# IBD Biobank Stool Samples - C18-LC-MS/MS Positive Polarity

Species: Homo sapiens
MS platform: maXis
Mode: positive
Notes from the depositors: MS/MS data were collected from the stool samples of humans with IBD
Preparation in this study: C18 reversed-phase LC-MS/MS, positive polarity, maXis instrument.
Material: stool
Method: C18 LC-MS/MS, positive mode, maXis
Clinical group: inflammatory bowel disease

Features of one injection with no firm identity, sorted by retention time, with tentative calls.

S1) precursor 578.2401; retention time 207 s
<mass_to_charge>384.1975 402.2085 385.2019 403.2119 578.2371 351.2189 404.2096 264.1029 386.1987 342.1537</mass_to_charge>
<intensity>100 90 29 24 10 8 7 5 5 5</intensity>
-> Mass differences fit C6H8O6 to 402.2085. Candidate ion formulas, none certain: C29H40NO9S+, score 0.24.

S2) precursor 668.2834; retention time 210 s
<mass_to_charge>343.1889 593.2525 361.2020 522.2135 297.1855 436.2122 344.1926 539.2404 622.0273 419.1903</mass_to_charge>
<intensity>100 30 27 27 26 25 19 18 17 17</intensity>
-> Mass differences fit C2H5NO2 to 593.2525, C5H7NO3 to 539.2404.

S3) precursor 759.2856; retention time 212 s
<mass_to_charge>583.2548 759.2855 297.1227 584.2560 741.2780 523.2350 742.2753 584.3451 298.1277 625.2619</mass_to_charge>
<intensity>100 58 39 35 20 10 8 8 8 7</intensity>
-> Mass differences fit C6H8O6 to 583.2548. Fragment formulas: 741.2780 C39H41N4O11+, 297.1227 C17H17N2O3+. Likely formula C39H42N4O12 ([M+H]+, ion C39H43N4O12+). Likely class: Tetrapyrroles and derivatives.

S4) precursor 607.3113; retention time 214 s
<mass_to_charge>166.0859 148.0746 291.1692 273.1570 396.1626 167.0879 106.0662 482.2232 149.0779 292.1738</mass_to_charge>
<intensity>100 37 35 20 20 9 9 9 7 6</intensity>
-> Tentative composition C33H43N4O7+.

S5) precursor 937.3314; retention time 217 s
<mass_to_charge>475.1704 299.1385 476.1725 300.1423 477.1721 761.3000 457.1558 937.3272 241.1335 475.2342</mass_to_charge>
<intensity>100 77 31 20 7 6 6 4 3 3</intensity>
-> [M+H]+ of C45H52N4O18; a weak lead is Bilirubin diglucuronide, C=CC1=C(C)C(=Cc2[nH]c(Cc3[nH]c(C=C4NC(=O)C(C)=C4C=C)c(C)c3CCC(=O)OC3OC(C(=O)O)C(O)C(O)C3O)c(CCC(=O)OC3OC(C(=O)O)C(O)C(O)C3O)c2C)NC1=O or something close to it. Likely class: Tetrapyrroles and derivatives.
Candidates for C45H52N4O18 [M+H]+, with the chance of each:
- Bilirubin diglucuronide, C=CC1=C(C)C(=Cc2[nH]c(Cc3[nH]c(C=C4NC(=O)C(C)=C4C=C)c(C)c3CCC(=O)OC3OC(C(=O)O)C(O)C(O)C3O)c(CCC(=O)OC3OC(C(=O)O)C(O)C(O)C3O)c2C)NC1=O: 0.30
- C=CC1=C(C)C(OC(=O)C2OC(O)C(O)C(O)C2O)=NC1=Cc1[nH]c(Cc2[nH]c(C=C3N=C(OC(=O)C4OC(O)C(O)C(O)C4O)C(C=C)=C3C)c(C)c2CCC(=O)O)c(CCC(=O)O)c1C: 0.04
- none of these: 0.66

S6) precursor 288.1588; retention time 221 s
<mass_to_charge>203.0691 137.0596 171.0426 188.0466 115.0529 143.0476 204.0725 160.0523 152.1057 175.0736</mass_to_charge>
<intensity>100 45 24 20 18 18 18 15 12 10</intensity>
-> Tentatively Feruperin, COc1cc(C=CC=CC(=O)N2CCCCC2)ccc1O (C17H21NO3, [M+H]+). Likely class: Phenols.
Candidates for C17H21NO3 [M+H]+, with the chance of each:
- Feruperin, COc1cc(C=CC=CC(=O)N2CCCCC2)ccc1O: 0.66
- COc1ccc(C=CC=CC(=O)N2CCCCC2)cc1O (in silico): 0.03
- none of these: 0.31

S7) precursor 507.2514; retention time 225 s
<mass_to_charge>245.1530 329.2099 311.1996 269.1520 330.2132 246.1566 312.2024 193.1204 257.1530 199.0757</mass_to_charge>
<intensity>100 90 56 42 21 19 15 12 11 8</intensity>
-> Candidate ion formulas, none certain: C26H39N2O6S+, score 0.11.

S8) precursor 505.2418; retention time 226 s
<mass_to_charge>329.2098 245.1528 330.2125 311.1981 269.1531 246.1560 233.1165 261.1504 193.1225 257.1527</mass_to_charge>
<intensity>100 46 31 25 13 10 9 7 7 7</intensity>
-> Mass differences fit C6H8O6 to 329.2098. Peaks explained: 329.2098 C21H29O3+, 311.1981 C21H27O2+, 245.1528 C16H21O2+. Tentative composition C27H37O9+.

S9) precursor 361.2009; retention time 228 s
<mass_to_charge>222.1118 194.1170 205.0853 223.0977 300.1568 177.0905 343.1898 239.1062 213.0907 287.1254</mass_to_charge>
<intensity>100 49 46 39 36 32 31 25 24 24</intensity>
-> Reads as calcium adduct ion (CaC15H33N2O5+).

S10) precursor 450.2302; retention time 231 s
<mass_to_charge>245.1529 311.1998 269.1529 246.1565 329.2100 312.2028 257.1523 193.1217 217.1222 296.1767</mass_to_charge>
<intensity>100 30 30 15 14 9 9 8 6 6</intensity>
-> Peaks explained: 329.2100 C21H29O3+, 311.1998 C21H27O2+, 269.1529 C18H21O2+, 257.1523 C17H21O2+, 245.1529 C16H21O2+, 193.1217 C12H17O2+. Tentative composition C24H36NO5S+.

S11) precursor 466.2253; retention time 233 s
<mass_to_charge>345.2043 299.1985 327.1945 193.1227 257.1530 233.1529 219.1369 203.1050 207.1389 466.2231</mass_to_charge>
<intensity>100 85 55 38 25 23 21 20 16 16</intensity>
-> Tentative composition C24H36NO6S+.

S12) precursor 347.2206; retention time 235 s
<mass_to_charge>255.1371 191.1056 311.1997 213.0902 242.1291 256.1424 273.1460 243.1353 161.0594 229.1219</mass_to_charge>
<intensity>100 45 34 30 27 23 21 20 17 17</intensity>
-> Mass differences fit 2 H2O to 311.1997. Peaks explained: 311.1997 C21H27O2+, 273.1460 C17H21O3+, 191.1056 C12H15O2+. Tentative composition C21H31O4+.
Candidates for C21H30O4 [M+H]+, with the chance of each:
- CCC(O)CCc1cc(O)c2c(c1)OC(C)(C)C1CCC(CO)=CC21: 0.17
- C=C(C)C1CCC(CO)=CC1c1c(O)cc(CCCC(C)O)cc1O: 0.10
- none of these: 0.73

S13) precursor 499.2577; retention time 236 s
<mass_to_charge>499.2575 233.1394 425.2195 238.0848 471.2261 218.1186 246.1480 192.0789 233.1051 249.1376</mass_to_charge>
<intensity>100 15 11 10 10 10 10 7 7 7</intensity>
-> Mass differences fit C2H4 to 471.2261.

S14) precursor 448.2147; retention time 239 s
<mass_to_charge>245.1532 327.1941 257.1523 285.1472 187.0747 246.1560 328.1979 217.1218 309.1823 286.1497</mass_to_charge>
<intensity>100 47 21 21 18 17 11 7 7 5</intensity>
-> Assigned ions: 327.1941 C21H27O3+, 257.1523 C17H21O2+, 245.1532 C16H21O2+. Tentative composition C24H34NO5S+.

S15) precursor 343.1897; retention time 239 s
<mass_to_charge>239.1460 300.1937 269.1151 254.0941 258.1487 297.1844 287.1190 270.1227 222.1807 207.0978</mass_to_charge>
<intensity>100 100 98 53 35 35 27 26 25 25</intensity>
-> Mass differences fit CH2O2 to 297.1844. Likely formula C21H26O4 ([M+H]+, ion C21H27O4+). Much of the strong signal is not assigned to this ion.

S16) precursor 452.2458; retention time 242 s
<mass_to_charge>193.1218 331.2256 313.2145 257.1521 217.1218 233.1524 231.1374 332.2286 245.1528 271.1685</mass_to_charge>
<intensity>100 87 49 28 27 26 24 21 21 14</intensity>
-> Main product ions: 331.2256 C21H31O3+, 193.1218 C12H17O2+. Tentative composition C24H38NO5S+.

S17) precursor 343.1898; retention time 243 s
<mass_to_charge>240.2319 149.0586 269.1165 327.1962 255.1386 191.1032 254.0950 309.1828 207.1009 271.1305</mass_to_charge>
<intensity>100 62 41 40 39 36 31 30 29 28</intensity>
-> Fragments: 269.1165 C17H17O3+, 149.0586 C9H9O2+. Likely formula C21H26O4 ([M+H]+, ion C21H27O4+).

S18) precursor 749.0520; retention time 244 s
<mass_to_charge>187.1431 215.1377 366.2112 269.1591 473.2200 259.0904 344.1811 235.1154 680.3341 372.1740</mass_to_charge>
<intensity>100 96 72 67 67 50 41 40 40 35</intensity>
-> No confident match or formula.

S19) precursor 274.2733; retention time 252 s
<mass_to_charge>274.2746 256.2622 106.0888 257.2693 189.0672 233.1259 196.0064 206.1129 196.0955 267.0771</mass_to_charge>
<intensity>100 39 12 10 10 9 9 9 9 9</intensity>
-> Mass differences fit H2O to 256.2622. The ion is C16H36NO2+.

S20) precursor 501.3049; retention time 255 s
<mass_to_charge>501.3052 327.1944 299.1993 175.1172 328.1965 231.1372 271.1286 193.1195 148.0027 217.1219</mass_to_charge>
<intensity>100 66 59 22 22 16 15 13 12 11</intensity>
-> Main product ions: 327.1944 C21H27O3+, 299.1993 C20H27O2+. Likely formula C27H40N4O5 ([M+H]+, ion C27H41N4O5+).
Candidates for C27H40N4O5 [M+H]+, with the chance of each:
- CCCCCc1cc(O)c2c(c1)OC(C)(C)C1CCC(C(=O)NC(CCCNC(=N)N)C(=O)O)=CC21 (in silico): 0.15
- none of these: 0.85

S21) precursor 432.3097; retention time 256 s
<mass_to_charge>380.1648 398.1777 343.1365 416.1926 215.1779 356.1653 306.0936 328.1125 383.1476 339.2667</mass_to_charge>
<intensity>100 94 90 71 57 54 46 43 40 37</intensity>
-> Peaks explained: 339.2667 C24H35O+, 215.1779 C16H23+. Tentative composition C26H42NO4+. Much of the strong signal is not assigned to this ion.

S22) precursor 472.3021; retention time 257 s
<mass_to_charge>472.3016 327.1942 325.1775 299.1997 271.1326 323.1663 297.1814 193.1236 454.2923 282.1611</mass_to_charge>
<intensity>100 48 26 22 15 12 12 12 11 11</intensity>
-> Mass differences fit H2O to 454.2923. Tentative composition C26H43NNaO5+. A better scan would help confirm this.

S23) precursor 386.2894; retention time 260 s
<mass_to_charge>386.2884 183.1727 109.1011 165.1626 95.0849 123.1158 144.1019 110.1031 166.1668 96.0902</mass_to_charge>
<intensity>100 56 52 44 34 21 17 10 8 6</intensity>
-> Assigned ions: 183.1727 C12H23O+, 165.1626 C12H21+, 109.1011 C8H13+, 95.0849 C7H11+. Likely formula C21H39NO5 ([M+H]+, ion C21H40NO5+).

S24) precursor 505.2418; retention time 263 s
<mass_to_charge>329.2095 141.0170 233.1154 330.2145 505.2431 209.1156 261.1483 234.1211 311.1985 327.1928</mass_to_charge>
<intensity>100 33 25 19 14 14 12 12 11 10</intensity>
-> Mass differences fit C6H8O6 to 329.2095. Tentative composition C27H37O9+.

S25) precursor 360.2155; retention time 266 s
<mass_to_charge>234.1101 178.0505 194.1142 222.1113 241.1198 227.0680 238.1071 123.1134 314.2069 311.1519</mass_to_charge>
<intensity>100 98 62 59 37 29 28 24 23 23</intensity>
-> Tentative composition C21H30NO4+.

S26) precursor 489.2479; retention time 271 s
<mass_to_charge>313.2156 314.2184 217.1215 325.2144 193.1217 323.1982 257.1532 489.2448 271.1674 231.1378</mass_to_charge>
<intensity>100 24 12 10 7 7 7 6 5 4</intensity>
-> Mass differences fit C6H8O6 to 313.2156. Fragments: 325.2144 C22H29O2+, 313.2156 C21H29O2+, 217.1215 C14H17O2+. Tentative composition C27H37O8+.

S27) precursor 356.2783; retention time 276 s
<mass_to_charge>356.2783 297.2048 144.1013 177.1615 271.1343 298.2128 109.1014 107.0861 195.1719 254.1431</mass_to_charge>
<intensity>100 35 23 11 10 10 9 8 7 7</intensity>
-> Mass differences fit C3H9N to 297.2048. Tentative composition C20H38NO4+.

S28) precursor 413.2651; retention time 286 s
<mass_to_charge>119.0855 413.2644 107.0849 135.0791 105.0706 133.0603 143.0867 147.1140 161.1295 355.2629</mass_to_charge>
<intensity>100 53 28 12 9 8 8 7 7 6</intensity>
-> Tentative composition C24H38NaO4+.

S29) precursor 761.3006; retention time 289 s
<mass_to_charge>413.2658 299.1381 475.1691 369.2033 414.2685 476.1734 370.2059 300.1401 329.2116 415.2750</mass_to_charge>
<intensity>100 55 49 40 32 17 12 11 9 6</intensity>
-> Likely formula C39H44N4O12 ([M+H]+, ion C39H45N4O12+). A better scan would help confirm this.
Candidates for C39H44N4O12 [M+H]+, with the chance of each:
- Bilirubin glucuronide, C=CC1=C(C)C(=Cc2[nH]c(Cc3[nH]c(C=C4NC(=O)C(C)=C4C=C)c(C)c3CCC(=O)O)c(CCC(=O)OC3OC(C(=O)O)C(O)C(O)C3O)c2C)NC1=O: 0.17
- mono(glucosyluronic acid)bilirubin, C=CC1=C(C)C(=Cc2[nH]c(Cc3[nH]c(C=C4NC(=O)C(C)=C4C=C)c(C)c3CCC(=O)OC3OC(C(=O)O)C(O)C(O)C3O)c(CCC(=O)O)c2C)NC1=O: 0.15
- none of these: 0.68

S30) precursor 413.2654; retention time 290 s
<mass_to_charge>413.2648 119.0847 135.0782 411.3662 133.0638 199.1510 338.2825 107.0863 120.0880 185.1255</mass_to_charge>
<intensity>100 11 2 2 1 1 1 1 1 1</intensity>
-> Tentative composition C24H38NaO4+.

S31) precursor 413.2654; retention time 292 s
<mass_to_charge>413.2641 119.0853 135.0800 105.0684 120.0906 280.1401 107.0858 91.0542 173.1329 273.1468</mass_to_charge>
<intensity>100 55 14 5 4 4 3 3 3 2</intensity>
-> Likely formula C24H38O4 ([M+Na]+, ion C24H38NaO4+). A better scan would help confirm this.
Candidates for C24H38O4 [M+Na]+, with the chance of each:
- CC(CCC(=O)O)C1CCC2C3CC(=O)C4CC(O)CCC4(C)C3CCC12C: 0.18
- 7alpha-hydroxy-3-oxo-5beta-cholan-24-oate, CC(CCC(=O)O)C1CCC2C3C(O)CC4CC(=O)CCC4(C)C3CCC12C: 0.10
- 12alpha-hydroxy-3-oxo-5beta-cholan-24-oate, CC(CCC(=O)O)C1CCC2C3CCC4CC(=O)CCC4(C)C3CC(O)C12C: 0.10
- none of these: 0.62

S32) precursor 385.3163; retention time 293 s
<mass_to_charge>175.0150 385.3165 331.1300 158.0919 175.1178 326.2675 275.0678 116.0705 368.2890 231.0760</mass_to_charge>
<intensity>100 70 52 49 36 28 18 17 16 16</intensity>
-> Mass differences fit NH3 to 368.2890. The ion is C20H41N4O3+.

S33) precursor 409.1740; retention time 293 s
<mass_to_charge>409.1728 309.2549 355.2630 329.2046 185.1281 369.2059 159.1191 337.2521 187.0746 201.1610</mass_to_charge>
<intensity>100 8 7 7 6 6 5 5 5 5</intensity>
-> Tentative composition C21H26N2NaO5+. Another ion of the same compound would help confirm this.

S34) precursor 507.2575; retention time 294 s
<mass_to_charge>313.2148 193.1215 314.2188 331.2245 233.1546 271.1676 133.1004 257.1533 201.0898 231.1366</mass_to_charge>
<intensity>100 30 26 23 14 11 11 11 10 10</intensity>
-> Mass differences fit C6H8O6 to 331.2245. Tentative composition C27H39O9+.
